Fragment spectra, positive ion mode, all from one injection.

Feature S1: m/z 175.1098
peakList = [(175.110,999,"C7H15N2O3+ (precursor)"),(130.087,727,"C6H12NO2+"),(118.087,723,"C5H12NO2+"),(129.103,626,"C6H13N2O+"),(159.078,622,"C6H11N2O3+"),(130.052,442,"C5H8NO3+"),(84.046,254,"C4H6NO+"),(115.087,215,"C5H11N2O+"),(143.832,184),(165.034,184),(101.070,171,"C4H9N2O+"),(118.925,171),(100.078,162),(110.062,149),(149.015,149),(125.076,145),(102.052,131),(117.072,131),(82.062,118),(118.999,114),(129.993,114),(119.090,110),(158.085,110),(101.020,105),(173.135,96),(160.078,92),(167.027,92),(168.979,92),(113.067,83),(158.121,83),(161.053,70),(104.070,53)]
C7H15N2O3+; most likely C7H14N2O3 as [M+H]+. No structure assigned. A better scan would help confirm this. Confidence 0.84. It comes off at 36 s.
Candidates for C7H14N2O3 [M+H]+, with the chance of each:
Theanine, CCNC(=O)CCC(N)C(=O)O (0.23)
other (0.77)

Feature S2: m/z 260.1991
peakList = [(260.201,999,"C12H26N3O3+ (precursor)"),(84.081,604,"C5H10N+"),(86.097,520,"C5H12N+"),(132.102,256,"C6H14NO2+"),(129.108,249),(243.169,172),(130.052,165,"C5H8NO3+"),(128.027,154),(242.193,123),(214.145,104,"C11H20NO3+"),(128.050,101,"C9H6N+"),(147.078,93,"C5H11N2O3+"),(138.974,86),(219.006,84),(131.081,77,"C5H11N2O2+"),(153.037,77),(113.073,71,"C5H9N2O+"),(116.068,71),(201.091,71),(241.079,71),(244.139,71),(101.106,66),(178.032,66),(249.038,66),(127.048,64),(130.107,64),(171.117,64),(114.052,60),(132.082,60,"C9H10N+"),(163.086,60),(197.127,60),(213.109,60),(156.983,57),(158.015,57),(164.108,55,"C10H14NO+"),(148.098,53,"C6H14NO3+")]
[M+H]+ of C12H25N3O3; a weak lead is Lysyl-Isoleucine, CCC(C)C(NC(=O)C(N)CCCCN)C(=O)O or something close to it. Likely class: Carboxylic acids and derivatives. Confidence 0.58. It comes off at 35 s.

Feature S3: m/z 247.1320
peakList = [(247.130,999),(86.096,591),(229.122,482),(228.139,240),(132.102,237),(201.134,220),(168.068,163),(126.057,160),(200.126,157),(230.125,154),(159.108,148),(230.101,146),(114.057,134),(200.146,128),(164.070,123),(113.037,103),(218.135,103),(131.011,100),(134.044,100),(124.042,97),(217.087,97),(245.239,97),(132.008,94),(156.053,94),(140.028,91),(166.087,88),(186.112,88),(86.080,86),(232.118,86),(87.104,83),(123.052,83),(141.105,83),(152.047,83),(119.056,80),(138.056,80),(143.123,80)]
Composition C10H19N2O5+; not identified further. A better scan would help confirm this. It comes off at 35 s.

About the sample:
Organism: Mus musculus
Instrument: maXis
Study design: Fecal metabolomics of mice on high-fat or normal chow diet across NAFLD, NASH and HCC models, including knockouts of immune genes (Iga, Cd8a, Rag1) and antibiotic treatment. The design compares immune-deficient mice with wild-type controls and diets.
Health: CD8KO
Extract: ethanol-water (9:1)
Material: feces
Method: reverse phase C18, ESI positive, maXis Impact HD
Time: 6 months
Genotype: Cd8a knockout
Strain: C57Bl/6
Treatment: normal chow diet
Antibiotics: none
Study: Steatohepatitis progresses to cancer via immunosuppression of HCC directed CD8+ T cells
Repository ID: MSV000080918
